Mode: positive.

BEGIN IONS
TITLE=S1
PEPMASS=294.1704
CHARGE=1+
83.0495 1 C5H7O+
100.1123 2 C6H14N+
101.0598 1 C5H9O2+
111.0443 1 C6H7O2+
113.0599 1 C6H9O2+
128.0709 1 C6H10NO2+
234.1496 2 C14H20NO2+ (loss of C2H4O2)
244.1179 2
262.1291 3
276.0881 1
276.1250 4
276.1610 3
277.1189 2
294.1709 100 C16H24NO4+ (precursor)
END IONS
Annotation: Ion formula probably C16H24NO4+. (p = 0.81). It comes off at 1.2 min.

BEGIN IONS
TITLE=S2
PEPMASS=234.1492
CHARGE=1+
99.0443 3 C5H7O2+
124.0759 2 C7H10NO+
125.0599 4 C7H9O2+
128.0708 3 C6H10NO2+
142.0866 3 C7H12NO2+ (loss of C7H8)
166.0864 2 C9H12NO2+ (loss of C5H8)
170.0813 3
181.0865 3
184.0972 3
199.0969 4
202.1074 4
216.1041 3
217.1079 3
234.1493 100 C14H20NO2+ (precursor)
END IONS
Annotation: Ion formula probably C14H20NO2+. (p = 0.75). It comes off at 1.2 min.

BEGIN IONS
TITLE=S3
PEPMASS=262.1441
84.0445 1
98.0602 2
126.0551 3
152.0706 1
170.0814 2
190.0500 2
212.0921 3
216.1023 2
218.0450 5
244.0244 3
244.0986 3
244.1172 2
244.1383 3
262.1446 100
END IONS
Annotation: Ion formula probably C15H20NO3+. It comes off at 1.2 min.

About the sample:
Source given for the study: environmental samples
MS platform: Q Exactive
Study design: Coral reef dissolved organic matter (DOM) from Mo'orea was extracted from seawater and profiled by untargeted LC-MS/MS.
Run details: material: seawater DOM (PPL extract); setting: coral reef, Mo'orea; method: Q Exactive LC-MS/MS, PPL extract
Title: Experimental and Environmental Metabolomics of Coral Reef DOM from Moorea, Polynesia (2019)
